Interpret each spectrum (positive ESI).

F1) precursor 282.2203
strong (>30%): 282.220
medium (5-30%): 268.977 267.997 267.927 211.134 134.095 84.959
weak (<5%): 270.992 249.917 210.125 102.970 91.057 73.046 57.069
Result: Ion formula C20H28N+; adduct and structure open. Elutes at 260 s.

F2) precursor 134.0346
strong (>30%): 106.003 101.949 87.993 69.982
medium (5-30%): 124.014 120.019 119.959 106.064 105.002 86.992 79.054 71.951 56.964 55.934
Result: Precursor loses C2H4 to 106.003, C2H6O to 87.993. Fragments with one fitting formula: 79.054 C6H7+. Elutes at 260 s.

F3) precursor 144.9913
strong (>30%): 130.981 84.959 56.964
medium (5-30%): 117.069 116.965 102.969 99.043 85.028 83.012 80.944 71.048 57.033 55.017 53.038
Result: Fragments with one fitting formula: 83.012 C4H3O2+. Elutes at 261 s.

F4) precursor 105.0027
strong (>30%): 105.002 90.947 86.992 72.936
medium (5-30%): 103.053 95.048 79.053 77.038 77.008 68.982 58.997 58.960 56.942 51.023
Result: Precursor loses H2O to 86.992, 2 H2O to 68.982. Elutes at 261 s.

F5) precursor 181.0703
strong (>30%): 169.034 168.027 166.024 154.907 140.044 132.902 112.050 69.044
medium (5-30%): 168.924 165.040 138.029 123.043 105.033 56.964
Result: Tentative composition C6H13O6+. This spectrum alone may not be enough to confirm it. Some main peaks are unassigned, so the spectrum may be mixed. Elutes at 262 s.

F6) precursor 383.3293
strong (>30%): 383.329 [precursor] 81.069 [C6H9+]
medium (5-30%): 327.076 163.147 [C12H19+] 107.049 [C7H7O+] 95.085 [C7H11+] 57.069 [C4H9+]
weak (<5%): 157.100 [C12H13+] 136.034 89.023
Result: Likely formula C27H42O ([M+H]+, ion C27H43O+). Likely class: Steroids and steroid derivatives. (p = 0.82). Elutes at 262 s.
Structure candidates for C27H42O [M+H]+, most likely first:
  0.16 3,5-cholestadien-7-one, CC(C)CCCC(C)C1CCC2C3C(=O)C=C4C=CCCC4(C)C3CCC12C
  0.08 CC(C)CCCC(C)C1CCC2C3=CC(=O)C45CC4CCC5(C)C3CCC21C
  0.07 CC(C)CCCC(C)C1CCC2C3=CC=C4CC(=O)CCC4(C)C3CCC21C
  0.05 CC(C)CCCC(C)C1CCC2C3=CC(=O)C4CC=CCC4(C)C3CCC21C
  0.04 CC(C)CCCC(C)C1CCC2C3C(C=O)=C4C=CCCC4(C)C3CCC12C
  0.60 something else

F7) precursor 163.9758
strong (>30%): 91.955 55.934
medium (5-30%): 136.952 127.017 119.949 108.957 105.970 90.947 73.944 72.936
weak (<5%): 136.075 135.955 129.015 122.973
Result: Reads as inorganic or metal-containing ion. (p = 0.80). Elutes at 262 s.

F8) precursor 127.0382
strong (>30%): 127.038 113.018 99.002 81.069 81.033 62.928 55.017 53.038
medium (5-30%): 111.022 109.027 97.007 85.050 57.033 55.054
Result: Tentative composition C6H7O3+. Elutes at 263 s.

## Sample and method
Organism: Homo sapiens
MS platform: Orbitrap Fusion Lumos
Study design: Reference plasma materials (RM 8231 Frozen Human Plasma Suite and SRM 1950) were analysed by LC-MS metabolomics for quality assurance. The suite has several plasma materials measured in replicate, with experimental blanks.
Material: plasma (NIST SRM 1950)
Method: C18 HSS T3, positive mode
Extract: cold ethanol protein precipitation
Study: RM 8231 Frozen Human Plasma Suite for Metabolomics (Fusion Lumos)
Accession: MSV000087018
